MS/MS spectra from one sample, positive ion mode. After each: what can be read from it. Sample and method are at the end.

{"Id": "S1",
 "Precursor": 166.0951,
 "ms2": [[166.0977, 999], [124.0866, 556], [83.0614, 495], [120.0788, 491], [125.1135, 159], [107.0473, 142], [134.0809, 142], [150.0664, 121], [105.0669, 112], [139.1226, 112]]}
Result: Small ions: 134.0809 C5H12NO3+, 83.0614 C4H7N2+. Formula: undetermined. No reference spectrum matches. Observed at 8.9 min.

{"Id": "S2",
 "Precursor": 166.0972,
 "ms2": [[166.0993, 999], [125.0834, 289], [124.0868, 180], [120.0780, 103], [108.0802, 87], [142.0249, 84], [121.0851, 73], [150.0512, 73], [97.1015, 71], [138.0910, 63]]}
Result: Neutral losses: C2H2O to 124.0868. Small ions: 108.0802 C7H10N+, 97.1015 C7H13+. Formula: undetermined. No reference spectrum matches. Observed at 8.9 min.

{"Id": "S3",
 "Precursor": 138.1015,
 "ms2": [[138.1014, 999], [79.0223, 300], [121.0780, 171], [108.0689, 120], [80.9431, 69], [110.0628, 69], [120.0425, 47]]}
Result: Tentative composition C7H12N3+. A better scan would help confirm this. Observed at 9.1 min.

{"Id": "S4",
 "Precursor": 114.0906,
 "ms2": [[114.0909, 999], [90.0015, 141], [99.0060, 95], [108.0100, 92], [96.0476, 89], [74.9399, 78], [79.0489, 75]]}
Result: Tentative composition C6H12NO+. Observed at 9.1 min.

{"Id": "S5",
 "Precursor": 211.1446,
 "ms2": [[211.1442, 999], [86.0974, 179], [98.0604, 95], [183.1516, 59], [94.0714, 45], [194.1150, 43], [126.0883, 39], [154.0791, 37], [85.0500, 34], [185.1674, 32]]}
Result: Likely formula C11H18N2O2 ([M+H]+, ion C11H19N2O2+). Observed at 9.2 min.

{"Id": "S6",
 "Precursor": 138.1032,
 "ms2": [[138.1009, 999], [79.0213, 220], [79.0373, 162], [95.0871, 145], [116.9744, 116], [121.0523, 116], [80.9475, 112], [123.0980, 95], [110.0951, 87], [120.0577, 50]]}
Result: Tentative composition C7H12N3+. A better scan would help confirm this. Observed at 9.2 min.

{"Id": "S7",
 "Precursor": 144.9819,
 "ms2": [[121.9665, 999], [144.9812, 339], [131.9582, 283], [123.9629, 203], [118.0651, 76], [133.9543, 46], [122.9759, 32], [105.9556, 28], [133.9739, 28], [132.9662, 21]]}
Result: Likely inorganic or metal-containing ion. Observed at 9.3 min.

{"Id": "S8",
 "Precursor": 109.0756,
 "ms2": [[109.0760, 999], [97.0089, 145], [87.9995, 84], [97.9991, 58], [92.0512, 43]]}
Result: Tentative composition C6H9N2+. A better scan would help confirm this. Observed at 9.3 min.

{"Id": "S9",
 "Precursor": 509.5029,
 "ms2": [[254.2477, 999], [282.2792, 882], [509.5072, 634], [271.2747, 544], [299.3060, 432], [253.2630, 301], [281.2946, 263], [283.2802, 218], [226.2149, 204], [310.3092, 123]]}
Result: Candidate ion formulas, none certain: C32H65N2O2+, score 0.42. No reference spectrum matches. Observed at 9.3 min.

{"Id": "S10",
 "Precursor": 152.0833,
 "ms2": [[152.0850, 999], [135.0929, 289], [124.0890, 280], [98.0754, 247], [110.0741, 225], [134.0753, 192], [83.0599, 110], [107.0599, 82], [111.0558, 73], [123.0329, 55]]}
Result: Neutral losses: CO to 124.0890. Small ions: 111.0558 C5H7N2O+, 107.0599 C6H7N2+, 83.0599 C4H7N2+. Formula: undetermined. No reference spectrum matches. Observed at 9.4 min.

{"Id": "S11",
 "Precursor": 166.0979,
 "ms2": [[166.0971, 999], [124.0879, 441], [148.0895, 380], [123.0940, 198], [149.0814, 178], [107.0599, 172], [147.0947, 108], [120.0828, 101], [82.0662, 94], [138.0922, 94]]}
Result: Tentative composition C8H12N3O+. A better scan would help confirm this. Observed at 9.5 min.

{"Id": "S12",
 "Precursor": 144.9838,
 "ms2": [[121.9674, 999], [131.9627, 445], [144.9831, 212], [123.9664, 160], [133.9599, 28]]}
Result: Tentative composition C5H2N2NaS+. A better scan would help confirm this. Much of the strong signal is not assigned to this ion. Observed at 9.8 min.

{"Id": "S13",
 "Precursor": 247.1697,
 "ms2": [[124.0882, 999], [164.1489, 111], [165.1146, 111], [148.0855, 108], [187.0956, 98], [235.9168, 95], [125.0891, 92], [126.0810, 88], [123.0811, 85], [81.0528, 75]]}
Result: Tentative composition C16H23O2+. A better scan would help confirm this. Observed at 9.9 min.
Peaks:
123.0811 = C8H11O+

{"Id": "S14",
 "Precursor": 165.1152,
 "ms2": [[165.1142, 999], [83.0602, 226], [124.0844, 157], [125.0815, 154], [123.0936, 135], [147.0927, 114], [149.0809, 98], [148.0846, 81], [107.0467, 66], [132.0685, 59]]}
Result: Possibly a dimer of the ion at 83.0602. Small ions: 83.0602 C4H7N2+. Formula: undetermined. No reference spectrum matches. Observed at 9.9 min.

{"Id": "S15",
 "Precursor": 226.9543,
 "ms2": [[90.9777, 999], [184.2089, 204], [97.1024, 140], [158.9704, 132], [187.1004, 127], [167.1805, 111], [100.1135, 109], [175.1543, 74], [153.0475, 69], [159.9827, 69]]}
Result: Likely inorganic or metal-containing ion. A better scan would help confirm this. Observed at 9.9 min.

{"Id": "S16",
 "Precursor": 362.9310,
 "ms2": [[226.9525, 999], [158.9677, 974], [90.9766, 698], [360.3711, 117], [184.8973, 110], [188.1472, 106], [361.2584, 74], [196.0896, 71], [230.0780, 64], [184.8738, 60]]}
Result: Reads as salt cluster ion (C2H9O10SNa6+). Observed at 10.0 min.

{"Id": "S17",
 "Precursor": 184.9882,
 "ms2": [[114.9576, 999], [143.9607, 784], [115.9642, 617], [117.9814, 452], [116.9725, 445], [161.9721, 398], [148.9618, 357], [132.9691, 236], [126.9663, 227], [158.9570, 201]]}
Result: Likely inorganic or metal-containing ion. Observed at 10.0 min.

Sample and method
Organism listed for the study: Homo sapiens
Acquired on: maXis
Medium: tryptic soy broth
Method: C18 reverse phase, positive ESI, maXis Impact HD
Setting: anaerobic
Strain: Bacteroides sp. D2
Material: culture supernatant
Extract: SPE, 100% methanol elution
Study: HMP cultures full set
